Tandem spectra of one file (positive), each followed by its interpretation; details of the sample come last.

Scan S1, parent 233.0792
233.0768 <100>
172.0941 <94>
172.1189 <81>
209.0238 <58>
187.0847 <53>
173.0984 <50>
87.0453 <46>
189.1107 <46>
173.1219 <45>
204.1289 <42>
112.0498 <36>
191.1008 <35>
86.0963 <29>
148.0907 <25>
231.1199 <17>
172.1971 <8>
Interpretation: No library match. Formula: undetermined. Low-mass fragments fit 87.0453 C4H7O2+, 86.0963 C5H12N+. Commonly read as 86.0963 (leucine or isoleucine immonium), though other structures fit. RT = 487 s

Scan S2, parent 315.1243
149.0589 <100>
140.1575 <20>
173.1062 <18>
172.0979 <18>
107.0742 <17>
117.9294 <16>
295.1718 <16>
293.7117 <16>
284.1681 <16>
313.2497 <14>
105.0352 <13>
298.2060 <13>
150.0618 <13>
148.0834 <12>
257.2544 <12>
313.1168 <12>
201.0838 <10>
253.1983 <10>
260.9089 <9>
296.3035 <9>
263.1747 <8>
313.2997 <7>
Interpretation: [M+H]+ of C18H18O5; a weak lead is Diethylene glycol dibenzoate, O=C(OCCOCCOC(=O)c1ccccc1)c1ccccc1 or something close to it. Some main peaks are unassigned, so the spectrum may be mixed. RT = 489 s

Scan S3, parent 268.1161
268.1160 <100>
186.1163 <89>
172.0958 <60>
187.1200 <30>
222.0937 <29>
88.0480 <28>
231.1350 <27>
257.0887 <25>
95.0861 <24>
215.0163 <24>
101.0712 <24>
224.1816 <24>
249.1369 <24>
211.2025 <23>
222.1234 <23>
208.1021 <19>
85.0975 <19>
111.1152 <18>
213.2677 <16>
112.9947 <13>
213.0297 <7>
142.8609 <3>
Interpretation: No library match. Formula: undetermined. Low-mass fragments fit 101.0712 C4H9N2O+, 95.0861 C7H11+. RT = 490 s

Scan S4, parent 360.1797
163.0762 <100> <C10H11O2+>
105.0349 <42> <C7H5O+>
164.0822 <12>
358.3218 <10>
343.1663 <10>
87.0434 <9> <C4H7O2+>
257.2001 <9>
319.2610 <9>
98.9773 <9>
342.2984 <8>
270.1025 <8>
165.1252 <8>
129.0960 <7>
336.2086 <7>
100.1179 <7>
194.1526 <7> <C12H20NO+>
106.0326 <7>
177.1130 <6>
241.1801 <6>
358.1855 <5>
237.9184 <5>
149.0236 <5> <C8H5O3+>
Interpretation: Ion formula probably C20H26NO5+. A better scan would help confirm this. RT = 492 s

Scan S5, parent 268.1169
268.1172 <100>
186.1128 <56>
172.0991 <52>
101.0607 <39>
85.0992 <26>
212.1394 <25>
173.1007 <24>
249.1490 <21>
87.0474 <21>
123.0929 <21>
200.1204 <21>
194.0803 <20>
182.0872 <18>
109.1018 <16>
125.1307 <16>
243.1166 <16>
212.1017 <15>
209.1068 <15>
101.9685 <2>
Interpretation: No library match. Formula: undetermined. Low-mass fragments fit 123.0929 C7H11N2+, 109.1018 C8H13+. RT = 497 s

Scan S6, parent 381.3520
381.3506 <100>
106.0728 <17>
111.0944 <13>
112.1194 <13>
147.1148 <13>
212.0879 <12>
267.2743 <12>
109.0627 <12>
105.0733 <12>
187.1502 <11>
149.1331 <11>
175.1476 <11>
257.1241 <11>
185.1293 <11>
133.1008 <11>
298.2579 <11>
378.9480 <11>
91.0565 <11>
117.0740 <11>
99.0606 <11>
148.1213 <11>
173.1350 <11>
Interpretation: The ion is C28H45+. A better scan would help confirm this. Some main peaks are unassigned, so the spectrum may be mixed. RT = 498 s

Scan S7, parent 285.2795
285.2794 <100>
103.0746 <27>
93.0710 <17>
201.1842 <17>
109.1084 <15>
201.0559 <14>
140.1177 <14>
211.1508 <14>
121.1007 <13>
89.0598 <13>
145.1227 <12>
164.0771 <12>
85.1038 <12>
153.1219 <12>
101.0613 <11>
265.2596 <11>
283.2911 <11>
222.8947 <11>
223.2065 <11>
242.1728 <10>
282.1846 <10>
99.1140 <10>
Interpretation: Ion formula probably C18H37O2+. RT = 498 s

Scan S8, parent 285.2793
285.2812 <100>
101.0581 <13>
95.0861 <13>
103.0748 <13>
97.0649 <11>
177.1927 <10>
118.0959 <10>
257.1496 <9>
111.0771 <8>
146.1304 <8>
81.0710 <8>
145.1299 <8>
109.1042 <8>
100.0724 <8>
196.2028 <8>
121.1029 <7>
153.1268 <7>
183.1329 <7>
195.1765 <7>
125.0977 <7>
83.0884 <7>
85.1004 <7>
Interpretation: The ion is C18H37O2+. RT = 500 s

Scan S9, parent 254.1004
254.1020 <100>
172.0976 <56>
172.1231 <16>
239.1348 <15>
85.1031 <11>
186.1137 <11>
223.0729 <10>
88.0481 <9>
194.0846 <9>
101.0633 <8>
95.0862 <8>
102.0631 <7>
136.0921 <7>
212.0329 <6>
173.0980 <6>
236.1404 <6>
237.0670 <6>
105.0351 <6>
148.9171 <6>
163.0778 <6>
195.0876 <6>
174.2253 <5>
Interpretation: The ion is C10H17NNaO5+. A better scan would help confirm this. RT = 500 s

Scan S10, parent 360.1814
163.0767 <100> <C10H11O2+>
105.0342 <29> <C7H5O+>
164.0782 <12>
161.1009 <10>
184.8914 <8>
90.9750 <8>
291.7935 <8>
163.1134 <8> <C11H15O+>
238.1059 <8> <C12H16NO4+>
133.0729 <7>
220.1752 <7>
289.2790 <7>
106.0380 <6>
305.2029 <6>
339.2235 <6>
165.0875 <5>
343.1604 <5>
305.1230 <5>
249.2565 <5>
215.1215 <4>
163.1540 <4>
219.1586 <4>
Interpretation: Ion formula probably C20H26NO5+. A better scan would help confirm this. RT = 500 s

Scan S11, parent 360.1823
163.0765 <100> <C10H11O2+>
105.0358 <41>
164.0774 <15>
96.0932 <14>
95.0843 <12> <C7H11+>
341.8911 <11>
274.1570 <11>
262.1120 <10>
337.0776 <10>
142.0590 <10>
343.1615 <10>
283.0605 <9>
319.1836 <9>
253.1261 <9>
260.2035 <9> <C17H26NO+ loss of C3O4>
153.0482 <8>
162.9103 <8>
316.9851 <8>
165.1230 <8>
269.1010 <8>
332.1388 <7>
358.3254 <7>
Interpretation: Ion formula probably C20H26NO5+. RT = 502 s

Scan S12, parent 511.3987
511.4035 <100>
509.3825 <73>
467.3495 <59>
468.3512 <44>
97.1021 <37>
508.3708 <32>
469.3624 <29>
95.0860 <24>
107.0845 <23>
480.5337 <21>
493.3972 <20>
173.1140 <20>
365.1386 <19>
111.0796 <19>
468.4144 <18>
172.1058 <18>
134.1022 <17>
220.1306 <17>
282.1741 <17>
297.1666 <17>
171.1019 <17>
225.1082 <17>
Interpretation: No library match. Formula: undetermined. Low-mass fragments fit 97.1021 C7H13+, 95.0860 C7H11+. RT = 508 s

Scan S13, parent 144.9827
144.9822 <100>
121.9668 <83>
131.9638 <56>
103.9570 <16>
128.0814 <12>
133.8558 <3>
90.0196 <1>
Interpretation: Likely inorganic or metal-containing ion. RT = 514 s

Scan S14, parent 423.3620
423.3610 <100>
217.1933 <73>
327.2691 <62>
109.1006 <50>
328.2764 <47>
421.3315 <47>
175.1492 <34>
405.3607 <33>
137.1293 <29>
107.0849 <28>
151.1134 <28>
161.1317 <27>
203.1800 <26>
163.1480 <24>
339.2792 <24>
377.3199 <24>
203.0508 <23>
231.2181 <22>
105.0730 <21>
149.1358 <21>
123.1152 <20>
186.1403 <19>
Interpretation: Ion formula probably C30H47O+. RT = 516 s

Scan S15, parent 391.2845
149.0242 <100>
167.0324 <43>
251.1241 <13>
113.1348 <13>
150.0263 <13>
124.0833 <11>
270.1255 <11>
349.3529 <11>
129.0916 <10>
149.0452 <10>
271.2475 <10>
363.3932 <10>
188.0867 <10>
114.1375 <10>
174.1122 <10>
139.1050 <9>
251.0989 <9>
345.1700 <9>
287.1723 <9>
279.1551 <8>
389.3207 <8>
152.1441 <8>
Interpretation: Likely formula C24H38O4 ([M+H]+, ion C24H39O4+). RT = 517 s

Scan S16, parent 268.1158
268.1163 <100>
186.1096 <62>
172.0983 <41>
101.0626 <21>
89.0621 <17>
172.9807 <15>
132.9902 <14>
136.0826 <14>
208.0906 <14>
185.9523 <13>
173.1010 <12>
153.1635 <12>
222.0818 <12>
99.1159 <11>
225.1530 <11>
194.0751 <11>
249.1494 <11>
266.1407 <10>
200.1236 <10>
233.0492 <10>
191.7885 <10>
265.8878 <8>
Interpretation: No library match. Formula: undetermined. Low-mass fragments fit 99.1159 C7H15+. RT = 517 s

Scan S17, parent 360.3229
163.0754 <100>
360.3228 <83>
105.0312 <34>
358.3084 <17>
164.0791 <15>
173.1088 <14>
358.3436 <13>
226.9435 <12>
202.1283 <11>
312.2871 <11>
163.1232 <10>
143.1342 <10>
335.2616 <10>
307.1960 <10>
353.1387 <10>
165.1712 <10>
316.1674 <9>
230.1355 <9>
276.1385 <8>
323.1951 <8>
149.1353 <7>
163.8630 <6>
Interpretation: Ion formula probably C22H43NNaO+. This ion alone may not settle the call. Some main peaks are unassigned, so the spectrum may be mixed. RT = 517 s

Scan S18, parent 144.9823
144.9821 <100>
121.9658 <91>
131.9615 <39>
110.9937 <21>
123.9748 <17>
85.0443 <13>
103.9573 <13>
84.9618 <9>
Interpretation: Likely inorganic or metal-containing ion. RT = 518 s

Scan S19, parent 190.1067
190.1074 <100> <C8H16NO4+ (precursor)>
130.0860 <56> <C6H12NO2+ loss of C2H4O2>
87.0442 <39> <C4H7O2+>
121.0765 <30>
149.0819 <26> <C6H13O4+ loss of C2H3N>
126.1537 <21>
131.0871 <19>
132.0472 <16>
173.0696 <14>
131.9650 <13>
158.0242 <2>
Interpretation: The ion is C8H16NO4+. A better scan would help confirm this. RT = 518 s

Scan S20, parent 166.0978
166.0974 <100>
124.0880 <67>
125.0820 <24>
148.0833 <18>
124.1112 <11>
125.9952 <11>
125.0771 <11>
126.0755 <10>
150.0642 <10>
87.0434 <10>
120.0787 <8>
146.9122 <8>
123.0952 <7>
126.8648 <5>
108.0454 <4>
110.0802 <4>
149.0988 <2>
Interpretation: Ion formula probably C8H12N3O+. A better scan would help confirm this. RT = 519 s

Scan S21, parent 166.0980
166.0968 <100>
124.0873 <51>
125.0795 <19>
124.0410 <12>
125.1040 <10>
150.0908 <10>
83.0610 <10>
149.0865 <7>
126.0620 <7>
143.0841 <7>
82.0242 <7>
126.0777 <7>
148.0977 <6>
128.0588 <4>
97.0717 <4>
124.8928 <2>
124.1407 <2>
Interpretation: The ion is C8H12N3O+. A better scan would help confirm this. RT = 521 s

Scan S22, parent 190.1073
190.1076 <100> <C8H16NO4+ (precursor)>
130.0854 <42> <C6H12NO2+ loss of C2H4O2>
87.0441 <22> <C4H7O2+>
131.0801 <19>
161.1029 <19>
159.1606 <17>
107.0576 <13>
148.1195 <10>
101.9423 <9>
149.0695 <7>
Interpretation: Ion formula probably C8H16NO4+. RT = 521 s

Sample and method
Organism: Homo sapiens
MS platform: maXis (Bruker Daltonics maXis series)
Preparation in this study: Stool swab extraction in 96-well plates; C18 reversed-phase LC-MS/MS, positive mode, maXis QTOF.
Material: human stool
Project: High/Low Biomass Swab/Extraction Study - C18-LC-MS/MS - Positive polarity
